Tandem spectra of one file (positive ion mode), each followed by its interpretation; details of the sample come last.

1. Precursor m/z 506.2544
83.0491 : 5 C5H7O+
105.0696 : 100 C8H9+
119.0491 : 12 C8H7O+
249.1125 : 16 C14H17O4+
489.2260 : 16 C30H33O6+ (loss of NH3)
Call: Ion C30H36NO6+, likely [M+NH4]+ of C30H32O6; structure open. Confidence 0.88. Elutes at 858 s.
Structure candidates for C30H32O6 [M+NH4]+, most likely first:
Cc1ccc(C2OCC(C3OC(c4ccc(C)cc4)OC4COC(c5ccc(C)cc5)OC43)O2)cc1 (11%)
something else (89%)

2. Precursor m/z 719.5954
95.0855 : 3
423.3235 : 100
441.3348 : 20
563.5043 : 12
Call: Formula candidates: C48H79O4+ (100% of fragment height). Elutes at 1025 s.

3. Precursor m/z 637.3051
147.1169 : 17 C11H15+
239.0471 : 9
337.0242 : 65
338.0277 : 7
393.0868 : 54 C15H23O8P2+
394.0904 : 8
469.1181 : 10 C21H27O8P2+ (loss of C12H24)
525.1808 : 24 C25H35O8P2+ (loss of C8H16)
581.2429 : 33 C29H43O8P2+ (loss of C4H8)
637.3052 : 100 C33H51O8P2+ (precursor)
Call: Ion formula probably C33H51O8P2+. Class: Organic phosphoric acids and derivatives. Confidence 0.63. Elutes at 949 s.

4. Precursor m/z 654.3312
147.1167 : 12 C11H15+
239.0469 : 5
393.0872 : 35 C15H23O8P2+
525.1807 : 25 C25H35O8P2+ (loss of C8H19N)
581.2430 : 42 C29H43O8P2+ (loss of C4H11N)
637.3047 : 100 C33H51O8P2+ (loss of NH3)
Call: Ion formula probably C33H54NO8P2+. Confidence 0.65. Elutes at 951 s.
Structure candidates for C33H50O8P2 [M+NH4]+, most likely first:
CC(C)(C)c1ccc(OP2(=O)OCC3(CO2)COP(=O)(Oc2ccc(C(C)(C)C)cc2C(C)(C)C)OC3)c(C(C)(C)C)c1 (43%)
something else (57%)

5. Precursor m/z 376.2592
125.0709 : 2 C6H9N2O+
191.1183 : 1 C11H15N2O+ (loss of C10H19NO2)
209.1288 : 12 C11H17N2O2+ (loss of C10H17NO)
218.1291 : 6 C12H16N3O+ (loss of C9H18O2)
275.1758 : 7 C16H23N2O2+ (loss of C5H11NO)
292.2024 : 14
302.1867 : 12 C17H24N3O2+ (loss of C4H10O)
376.2596 : 100 C21H34N3O3+ (precursor)
Call: Tentatively CC(C)(C)C(=O)Nc1cc(NC(=O)C(C)(C)C)cc(NC(=O)C(C)(C)C)c1 (C21H33N3O3, [M+H]+). Class: Benzene and substituted derivatives. Confidence 0.69. Elutes at 568 s.
Structure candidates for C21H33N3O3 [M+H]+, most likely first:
CC(C)(C)C(=O)Nc1cc(NC(=O)C(C)(C)C)cc(NC(=O)C(C)(C)C)c1 (69%)
something else (31%)

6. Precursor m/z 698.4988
83.0489 : 3
85.1012 : 6 C6H13+
95.0855 : 8 C7H11+
111.0437 : 8 C6H7O2+
119.0855 : 100 C9H11+
129.0545 : 11 C6H9O3+
135.0808 : 16 C9H11O+
413.3269 : 15 C24H45O5+
547.3990 : 21 C33H55O6+ (loss of C9H13NO)
681.4709 : 14 C42H65O7+ (loss of NH3)
Call: Ion formula probably C42H68NO7+. Confidence 0.64. Elutes at 1202 s.
Structure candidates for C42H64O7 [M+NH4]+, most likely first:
CCCCCCCCCCCCCCCCCC(=O)OCC(O)C1OC(c2ccc(C)c(C)c2)OC2COC(c3ccc(C)c(C)c3)OC21 (33%)
something else (67%)

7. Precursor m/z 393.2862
209.1287 : 9 C11H17N2O2+ (loss of C10H20N2O)
275.1756 : 7 C16H23N2O2+ (loss of C5H14N2O)
292.2019 : 14 C16H26N3O2+ (loss of C5H11NO)
302.1871 : 23
376.2601 : 100 C21H34N3O3+ (loss of NH3)
Call: Tentatively CC(C)(C)C(=O)Nc1cc(NC(=O)C(C)(C)C)cc(NC(=O)C(C)(C)C)c1 (C21H33N3O3, [M+NH4]+). Class: Benzene and substituted derivatives. Confidence 0.65. Elutes at 575 s.
Structure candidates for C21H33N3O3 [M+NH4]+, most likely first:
CC(C)(C)C(=O)Nc1cc(NC(=O)C(C)(C)C)cc(NC(=O)C(C)(C)C)c1 (65%)
N-[3,5-bis(2-methylbutanoylamino)phenyl]-2-methylbutanamide, CCC(C)C(=O)Nc1cc(NC(=O)C(C)CC)cc(NC(=O)C(C)CC)c1 (5%)
something else (30%)

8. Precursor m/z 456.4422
67.0540 : 4
81.0696 : 12 C6H9+
95.0854 : 17 C7H11+
109.1013 : 7 C8H13+
366.4106 : 8 C25H52N+ (loss of C3H6O3)
378.4104 : 35 C26H52N+ (loss of C2H6O3)
396.4212 : 14 C26H54NO+ (loss of C2H4O2)
420.4194 : 10 C28H54NO+ (loss of 2 H2O)
438.4298 : 100 C28H56NO2+ (loss of H2O)
456.4397 : 37 C28H58NO3+ (precursor)
Call: Probably Cer 28:0;O2, C28H57NO3, as [M+H]+. Confidence 0.83. Elutes at 1156 s.

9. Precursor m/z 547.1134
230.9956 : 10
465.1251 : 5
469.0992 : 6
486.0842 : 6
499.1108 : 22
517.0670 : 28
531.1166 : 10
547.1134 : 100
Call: Formula candidates: C18H27O19+ (100% of fragment height). Precursor loses CH4S to 499.1108. Elutes at 486 s.

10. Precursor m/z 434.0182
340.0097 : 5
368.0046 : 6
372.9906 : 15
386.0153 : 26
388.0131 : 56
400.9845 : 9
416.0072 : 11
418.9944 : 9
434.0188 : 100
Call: Formula candidates: C12H13NNaO15+ (100% of fragment height); C14H12NO15+ (100% of fragment height); C20H14Cl2NO6+ (100% of fragment height). Precursor loses H2O to 416.0072, CH2O2 to 388.0131, CH4S to 386.0153. Elutes at 523 s.

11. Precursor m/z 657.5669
83.0854 : 8 C6H11+
95.0860 : 14 C7H11+
109.1010 : 10 C8H13+
121.1017 : 8 C9H13+
339.2897 : 100 C21H39O3+
603.5327 : 59 C39H71O4+ (loss of 3 H2O)
621.5449 : 8 C39H73O5+ (loss of 2 H2O)
639.5503 : 5 C39H75O6+ (loss of H2O)
Call: Ion formula probably C39H77O7+. Elutes at 1140 s.

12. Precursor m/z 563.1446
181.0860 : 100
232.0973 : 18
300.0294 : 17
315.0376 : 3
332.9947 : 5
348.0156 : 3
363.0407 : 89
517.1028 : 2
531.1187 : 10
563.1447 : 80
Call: Formula candidates: C23H33O12P2+ (100% of fragment height). Elutes at 490 s.

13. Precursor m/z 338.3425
69.0694 : 5 C5H9+
81.0696 : 5 C6H9+
83.0852 : 14 C6H11+
95.0854 : 8 C7H11+
97.1011 : 13 C7H13+
100.0755 : 6 C5H10NO+
114.0912 : 5 C6H12NO+
303.3047 : 8 C22H39+ (loss of H2O + NH3)
321.3154 : 18 C22H41O+ (loss of NH3)
338.3419 : 100 C22H44NO+ (precursor)
Call: Ion C22H44NO+, likely [M+H]+ of C22H43NO; structure open. Confidence 0.95. Elutes at 1071 s.

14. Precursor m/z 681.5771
70.0643 : 20 C4H8N+
113.0707 : 2
115.0862 : 100 C5H11N2O+
133.0972 : 8 C5H13N2O2+
159.0764 : 4 C6H11N2O3+
237.2210 : 3
352.2854 : 15 C21H38NO3+
369.3111 : 5
681.5758 : 46 C40H77N2O6+ (precursor)
Call: Tentatively CCCCCCCCCCCCCC(CC(=O)NC(CCCN)C(=O)O)OC(=O)CC(O)CCCCCCCC1CC1CCCCCC or a related isomer (C40H76N2O6, [M+H]+). Class: Carboxylic acids and derivatives. Confidence 0.52. Elutes at 1367 s.
Structure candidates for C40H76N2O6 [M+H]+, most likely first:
CCCCCCCCCCCCCC(CC(=O)NC(CCCN)C(=O)O)OC(=O)C(O)CCCCCCCCC1CC1CCCCCC (30%)
CCCCCCCCCCCCCC(CC(=O)NC(CCCN)C(=O)O)OC(=O)CC(O)CCCCCCCC1CC1CCCCCC (30%)
something else (40%)

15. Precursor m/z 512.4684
74.0600 : 4 C3H8NO+
270.2433 : 100 C16H32NO2+
288.2539 : 18 C16H34NO3+
512.4672 : 12 C31H62NO4+ (precursor)
Call: Ion formula probably C31H62NO4+. Confidence 0.87. Elutes at 1178 s.

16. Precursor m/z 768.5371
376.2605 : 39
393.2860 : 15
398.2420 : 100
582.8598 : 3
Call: Tentatively CC(C)(C)C(=O)Nc1cc(NC(=O)C(C)(C)C)cc(NC(=O)C(C)(C)C)c1 (C21H33N3O3, [2M+NH4]+). Class: Benzene and substituted derivatives. This ion alone may not settle the call. Confidence 0.55. Elutes at 571 s.

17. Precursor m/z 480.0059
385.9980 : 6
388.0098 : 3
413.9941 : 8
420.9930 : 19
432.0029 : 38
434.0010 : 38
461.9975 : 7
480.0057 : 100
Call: Reads as metal adduct ion. Confidence 0.61. Elutes at 602 s.

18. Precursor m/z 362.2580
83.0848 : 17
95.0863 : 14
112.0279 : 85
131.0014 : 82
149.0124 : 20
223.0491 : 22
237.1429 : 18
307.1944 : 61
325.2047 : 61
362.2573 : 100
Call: Low-mass fragments fit 95.0863 C7H11+, 83.0848 C6H11+. Elutes at 853 s.

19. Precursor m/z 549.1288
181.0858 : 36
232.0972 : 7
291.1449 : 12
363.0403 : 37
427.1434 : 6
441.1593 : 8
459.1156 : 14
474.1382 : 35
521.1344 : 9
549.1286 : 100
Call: Formula candidates: C31H21N2O8+ (97% of fragment height). Precursor loses CO to 521.1344. Elutes at 448 s.

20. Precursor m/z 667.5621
70.0646 : 21 C4H8N+
97.1010 : 2
115.0867 : 100 C5H11N2O+
133.0972 : 7 C5H13N2O2+
159.0769 : 5 C6H11N2O3+
333.2912 : 6 C21H37N2O+
352.2858 : 12 C21H38NO3+
665.5808 : 16
667.5617 : 34 C39H75N2O6+ (precursor)
Call: Ion formula probably C39H75N2O6+. Class: Carboxylic acids and derivatives. Confidence 0.67. Elutes at 1253 s.

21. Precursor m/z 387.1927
83.0485 : 10 C5H7O+
101.0593 : 4 C5H9O2+
119.0487 : 12 C8H7O+
175.0153 : 100
193.0268 : 2
231.0793 : 5
331.1307 : 61 C17H19N2O5+ (loss of C4H8)
387.1929 : 46 C21H27N2O5+ (precursor)
Call: Ion formula probably C21H27N2O5+. Confidence 0.75. Elutes at 598 s.

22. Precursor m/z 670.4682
71.0849 : 4
85.1011 : 7 C6H13+
95.0850 : 6 C7H11+
119.0857 : 100 C9H11+
135.0808 : 19 C9H11O+
385.2943 : 21 C22H41O5+
519.3680 : 26 C31H51O6+ (loss of C9H13NO)
653.4415 : 16 C40H61O7+ (loss of NH3)
Call: Ion formula probably C40H64NO7+. Confidence 0.70. Elutes at 1155 s.
Structure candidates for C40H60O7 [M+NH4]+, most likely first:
CCCCCCCCCCCCCCCC(=O)OCC(O)C1OC(c2ccc(C)c(C)c2)OC2COC(c3ccc(C)c(C)c3)OC21 (in silico) (11%)
CCCCCCCCCCCCCCCC(=O)OC(CO)C1OC(c2ccc(C)c(C)c2)OC2COC(c3ccc(C)c(C)c3)OC21 (in silico) (3%)
something else (86%)

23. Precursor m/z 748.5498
83.0854 : 17 C6H11+
95.0853 : 24 C7H11+
109.1009 : 15 C8H13+
123.1174 : 10 C9H15+
239.2383 : 10 C16H31O+
279.2681 : 11 C19H35O+
313.2749 : 10 C19H37O3+
353.3045 : 17 C22H41O3+
607.5298 : 58 C38H71O5+ (loss of C2H8NO4P)
748.5466 : 100 C40H79NO9P+ (precursor)
Call: Ion formula probably C40H79NO9P+. Confidence 0.52. Elutes at 1060 s.

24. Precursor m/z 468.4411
81.0694 : 4 C6H9+
85.0642 : 9 C5H9O+
102.0910 : 35 C5H12NO+
123.1171 : 6 C9H15+
311.2947 : 54 C20H39O2+ (loss of C9H19NO)
368.3523 : 30 C23H46NO2+ (loss of C6H12O)
468.4405 : 100 C29H58NO3+ (precursor)
Call: [M+H]+ of C29H57NO3; probably CCCCCCCCCCCCCCCCCC(=O)OCCN1C(C)(C)CC(O)CC1(C)C or a near isomer. Confidence 0.71. Elutes at 900 s.
Structure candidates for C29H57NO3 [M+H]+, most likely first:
CCCCCCCCCCCCCCCCCC(=O)OCCN1C(C)(C)CC(O)CC1(C)C (71%)
something else (29%)

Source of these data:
Species: Burkholderia cenocepacia
Acquired on: impact II
Study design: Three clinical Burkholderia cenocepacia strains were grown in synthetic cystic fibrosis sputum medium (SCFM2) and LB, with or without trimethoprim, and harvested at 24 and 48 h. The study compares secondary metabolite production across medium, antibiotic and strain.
Sample metadata: strain: J2315; extract: ethyl acetate liquid-liquid; medium: SCFM2; time: 48 h; dose: 30 uM
Study: Burkholderia trimethoprim SCFM2vsLB
Keywords: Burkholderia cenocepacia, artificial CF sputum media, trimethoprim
